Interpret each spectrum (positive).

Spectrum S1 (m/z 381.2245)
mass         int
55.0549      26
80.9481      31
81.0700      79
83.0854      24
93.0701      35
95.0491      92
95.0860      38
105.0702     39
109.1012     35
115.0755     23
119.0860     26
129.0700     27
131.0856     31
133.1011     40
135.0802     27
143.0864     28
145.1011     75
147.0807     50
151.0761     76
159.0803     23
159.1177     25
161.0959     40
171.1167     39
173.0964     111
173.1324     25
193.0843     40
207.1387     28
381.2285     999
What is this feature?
Ion formula probably C21H33O6+. This scan alone may not settle the call. (p = 0.85). It comes off at 3.2 min.
Peak assignments: 381.2285: C21H33O6+ precursor; 207.1387: C13H19O2+; 173.1324: C13H17+; 173.0964: C12H13O+; 171.1167: C13H15+; 161.0959: C11H13O+; 159.1177: C12H15+; 159.0803: C11H11O+; 151.0761: C9H11O2+; 147.0807: C10H11O+; 145.1011: C11H13+; 143.0864: C11H11+; 135.0802: C9H11O+; 133.1011: C10H13+; 131.0856: C10H11+; 129.0700: C10H9+; 119.0860: C9H11+; 115.0755: C6H11O2+; 109.1012: C8H13+; 105.0702: C8H9+; 95.0860: C7H11+; 95.0491: C6H7O+; 93.0701: C7H9+; 83.0854: C6H11+; 81.0700: C6H9+; 55.0549: C4H7+

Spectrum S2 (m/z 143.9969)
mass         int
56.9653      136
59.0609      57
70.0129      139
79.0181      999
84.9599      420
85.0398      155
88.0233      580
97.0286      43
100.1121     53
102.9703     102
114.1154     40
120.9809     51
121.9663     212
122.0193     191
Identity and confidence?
Small ions: 79.0181 C5H3O+. No formula scored well. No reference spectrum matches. It comes off at 3.2 min.

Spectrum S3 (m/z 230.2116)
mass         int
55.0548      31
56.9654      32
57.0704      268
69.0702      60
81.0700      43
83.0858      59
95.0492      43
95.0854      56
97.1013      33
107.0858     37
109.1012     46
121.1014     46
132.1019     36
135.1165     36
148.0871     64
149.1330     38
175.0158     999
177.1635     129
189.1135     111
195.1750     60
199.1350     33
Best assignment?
Ion formula C13H28NO2+; adduct and structure open. Much of the strong signal is not assigned to this ion. It comes off at 3.1 min.

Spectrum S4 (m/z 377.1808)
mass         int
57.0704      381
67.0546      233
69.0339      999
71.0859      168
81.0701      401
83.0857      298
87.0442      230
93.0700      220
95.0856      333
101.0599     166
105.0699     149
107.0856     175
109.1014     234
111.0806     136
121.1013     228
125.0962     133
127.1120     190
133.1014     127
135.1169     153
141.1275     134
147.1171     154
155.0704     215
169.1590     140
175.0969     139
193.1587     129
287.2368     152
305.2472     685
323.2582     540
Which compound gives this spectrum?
Ion C17H29O9+, likely [M+H]+ of C17H28O9; structure open. This scan alone may not settle the call. (p = 0.90). It comes off at 3.1 min.
Candidates for C17H28O9 [M+H]+, with the chance of each: COC(=O)CC(C)OC(=O)CC(C)OC(=O)CC(C)OC(=O)CC(C)O (in silico), p=0.14; COC(C)CC(=O)OC(C)CC(=O)OC(C)CC(=O)OC(C)CC(=O)O (in silico), p=0.03; something else, p=0.83
Peak assignments: 193.1587: C13H21O+; 175.0969: C8H15O4+; 169.1590: C11H21O+; 155.0704: C8H11O3+; 147.1171: C11H15+; 141.1275: C9H17O+; 135.1169: C10H15+; 133.1014: C10H13+; 127.1120: C8H15O+; 125.0962: C8H13O+; 121.1013: C9H13+; 111.0806: C7H11O+; 109.1014: C8H13+; 107.0856: C8H11+; 105.0699: C8H9+; 101.0599: C5H9O2+; 95.0856: C7H11+; 93.0700: C7H9+; 87.0442: C4H7O2+; 83.0857: C6H11+; 81.0701: C6H9+; 71.0859: C5H11+; 69.0339: C4H5O+; 67.0546: C5H7+; 57.0704: C4H9+

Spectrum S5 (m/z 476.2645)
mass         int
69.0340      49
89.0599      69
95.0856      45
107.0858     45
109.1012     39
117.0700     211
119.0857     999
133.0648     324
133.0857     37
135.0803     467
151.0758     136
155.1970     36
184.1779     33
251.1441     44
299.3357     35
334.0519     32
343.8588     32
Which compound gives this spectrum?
Small ions: 119.0857 C9H11+, 117.0700 C9H9+, 89.0599 C4H9O2+. Formula candidates: C26H38NO7+ 0.41. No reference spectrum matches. It comes off at 3.2 min.

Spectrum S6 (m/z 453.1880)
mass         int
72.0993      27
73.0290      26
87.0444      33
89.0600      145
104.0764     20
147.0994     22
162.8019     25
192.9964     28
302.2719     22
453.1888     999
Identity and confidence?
Ion formula probably C24H30NaO7+. (p = 0.77). It comes off at 3.2 min.
Peak assignments: 453.1888: C24H30NaO7+ precursor; 87.0444: C4H7O2+; 73.0290: C3H5O2+

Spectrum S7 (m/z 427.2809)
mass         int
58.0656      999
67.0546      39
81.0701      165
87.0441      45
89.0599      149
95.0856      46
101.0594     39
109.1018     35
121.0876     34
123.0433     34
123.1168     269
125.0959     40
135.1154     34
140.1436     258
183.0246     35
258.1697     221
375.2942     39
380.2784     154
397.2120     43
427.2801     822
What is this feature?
Ion C22H39N2O6+, likely [M+H]+ of C22H38N2O6; structure open. (p = 0.74). It comes off at 3.2 min.
Peak assignments: 427.2801: C22H39N2O6+ precursor; 258.1697: C13H24NO4+; 140.1436: C9H18N+; 125.0959: C8H13O+; 123.1168: C9H15+; 95.0856: C7H11+; 87.0441: C4H7O2+; 81.0701: C6H9+; 58.0656: C3H8N+

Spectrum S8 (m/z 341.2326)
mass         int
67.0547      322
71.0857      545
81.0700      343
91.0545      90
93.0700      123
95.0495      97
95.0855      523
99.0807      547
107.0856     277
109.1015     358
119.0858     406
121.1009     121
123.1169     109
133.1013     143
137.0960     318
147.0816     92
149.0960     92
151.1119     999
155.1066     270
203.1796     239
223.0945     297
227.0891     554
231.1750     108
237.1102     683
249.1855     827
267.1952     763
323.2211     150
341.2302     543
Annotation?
A weak lead: MG 16:3;O, C19H32O5, [M+H]+. (p = 0.52). It comes off at 3.2 min.
Peak assignments: 341.2302: C19H33O5+ precursor; 323.2211: C19H31O4+ (H2O lost); 267.1952: C16H27O3+ (C3H6O2 lost); 249.1855: C16H25O2+ (C3H8O3 lost); 231.1750: C16H23O+; 203.1796: C15H23+; 155.1066: C9H15O2+; 151.1119: C10H15O+; 149.0960: C10H13O+; 147.0816: C10H11O+; 137.0960: C9H13O+; 133.1013: C10H13+; 123.1169: C9H15+; 121.1009: C9H13+; 119.0858: C9H11+; 109.1015: C8H13+; 107.0856: C8H11+; 99.0807: C6H11O+; 95.0855: C7H11+; 95.0495: C6H7O+; 93.0700: C7H9+; 91.0545: C7H7+; 81.0700: C6H9+; 71.0857: C5H11+; 67.0547: C5H7+

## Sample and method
Source given for the study: environmental samples
Mass spectrometer: Q Exactive
Preparation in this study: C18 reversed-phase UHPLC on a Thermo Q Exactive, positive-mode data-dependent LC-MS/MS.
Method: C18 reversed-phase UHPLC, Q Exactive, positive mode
Title: EMP 500 Metabolomics
